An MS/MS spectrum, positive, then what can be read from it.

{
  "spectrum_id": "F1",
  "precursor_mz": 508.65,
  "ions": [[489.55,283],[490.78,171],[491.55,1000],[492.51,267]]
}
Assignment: Reads as inorganic or metal-containing ion. Confidence 0.65. Observed at 484 s.

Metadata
Organism: Natrarchaeobius haloalkaliphilus
MS platform: LTQ XL
Setting: hypersaline lake isolate
Material: archaeal biomass lipid extract
Dataset: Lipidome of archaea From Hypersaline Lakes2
